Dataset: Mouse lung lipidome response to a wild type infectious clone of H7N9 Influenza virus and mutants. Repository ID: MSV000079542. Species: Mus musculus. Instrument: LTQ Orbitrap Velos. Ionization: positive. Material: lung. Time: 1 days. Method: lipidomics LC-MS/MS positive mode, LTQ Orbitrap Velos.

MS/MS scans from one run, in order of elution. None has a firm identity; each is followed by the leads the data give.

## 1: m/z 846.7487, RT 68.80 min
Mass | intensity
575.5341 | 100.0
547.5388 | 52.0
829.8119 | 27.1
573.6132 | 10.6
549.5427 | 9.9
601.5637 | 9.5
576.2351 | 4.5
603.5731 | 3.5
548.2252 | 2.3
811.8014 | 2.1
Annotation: The ion is C53H100NO6+. A better scan would help confirm this.

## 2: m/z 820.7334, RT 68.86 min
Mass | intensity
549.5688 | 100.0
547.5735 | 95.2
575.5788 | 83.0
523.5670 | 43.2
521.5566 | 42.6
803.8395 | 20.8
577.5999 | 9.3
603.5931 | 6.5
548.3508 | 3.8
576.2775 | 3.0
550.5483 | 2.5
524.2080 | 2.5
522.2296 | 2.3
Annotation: The ion is C51H98NO6+. A better scan would help confirm this.

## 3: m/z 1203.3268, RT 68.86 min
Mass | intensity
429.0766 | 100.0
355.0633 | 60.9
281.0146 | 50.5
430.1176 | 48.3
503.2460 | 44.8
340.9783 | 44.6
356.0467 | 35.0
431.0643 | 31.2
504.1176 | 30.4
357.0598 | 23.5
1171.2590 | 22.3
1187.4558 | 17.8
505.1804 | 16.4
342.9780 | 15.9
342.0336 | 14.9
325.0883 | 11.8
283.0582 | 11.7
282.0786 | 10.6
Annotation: Reads as siloxane background ion. A better scan would help confirm this.

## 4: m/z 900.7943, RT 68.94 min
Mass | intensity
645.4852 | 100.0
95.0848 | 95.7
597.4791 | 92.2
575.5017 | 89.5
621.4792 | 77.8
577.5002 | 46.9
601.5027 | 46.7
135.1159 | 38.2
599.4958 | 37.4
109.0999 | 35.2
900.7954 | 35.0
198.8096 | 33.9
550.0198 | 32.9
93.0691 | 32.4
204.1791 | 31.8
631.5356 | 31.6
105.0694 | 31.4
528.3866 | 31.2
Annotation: Best ion formula, uncertain: C57H106NO6+. Much of the strong signal is not assigned to this ion.

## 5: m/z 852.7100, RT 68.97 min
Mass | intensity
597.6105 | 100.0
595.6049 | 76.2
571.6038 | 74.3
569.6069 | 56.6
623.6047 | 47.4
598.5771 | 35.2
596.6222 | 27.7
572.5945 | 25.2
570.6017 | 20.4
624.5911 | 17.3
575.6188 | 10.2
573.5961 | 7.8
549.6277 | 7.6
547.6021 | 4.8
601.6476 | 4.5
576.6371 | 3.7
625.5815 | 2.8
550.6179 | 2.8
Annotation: Best ion formula, uncertain: C53H96NaO6+. The selected precursor is its M+1 isotope peak.

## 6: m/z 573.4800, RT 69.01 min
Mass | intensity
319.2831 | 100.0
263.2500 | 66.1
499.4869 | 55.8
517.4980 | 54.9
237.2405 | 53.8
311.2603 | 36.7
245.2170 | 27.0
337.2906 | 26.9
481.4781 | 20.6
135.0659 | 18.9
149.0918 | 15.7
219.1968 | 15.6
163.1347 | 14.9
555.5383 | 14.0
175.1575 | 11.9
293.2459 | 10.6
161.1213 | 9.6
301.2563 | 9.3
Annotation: Fragments with one fitting formula: 149.0918 C5H13N2O3+, 135.0659 C6H7N4+.

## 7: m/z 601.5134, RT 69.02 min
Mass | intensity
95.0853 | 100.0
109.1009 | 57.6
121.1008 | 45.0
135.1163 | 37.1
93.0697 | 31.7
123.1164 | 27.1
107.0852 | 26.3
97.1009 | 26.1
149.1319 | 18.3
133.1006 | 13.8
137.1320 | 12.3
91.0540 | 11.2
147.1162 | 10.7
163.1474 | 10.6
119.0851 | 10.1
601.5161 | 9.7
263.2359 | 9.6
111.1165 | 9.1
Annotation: Ion C39H69O4+, likely [M+H-H2O]+ of C39H70O5; structure open.
Peak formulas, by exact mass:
- 91.0540 C7H7+
- 93.0697 C7H9+
- 95.0853 C7H11+
- 97.1009 C7H13+
- 107.0852 C8H11+
- 109.1009 C8H13+
- 111.1165 C8H15+
- 119.0851 C9H11+
- 121.1008 C9H13+
- 123.1164 C9H15+
- 133.1006 C10H13+
- 135.1163 C10H15+
- 137.1320 C10H17+
- 147.1162 C11H15+
- 149.1319 C11H17+
- 163.1474 C12H19+
- 263.2359 C18H31O+
- 601.5161 C39H69O4+ precursor

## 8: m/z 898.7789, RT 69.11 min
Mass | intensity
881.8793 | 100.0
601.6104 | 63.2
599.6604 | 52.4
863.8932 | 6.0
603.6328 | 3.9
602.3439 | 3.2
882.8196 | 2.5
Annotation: The ion is C57H104NO6+. A better scan would help confirm this.
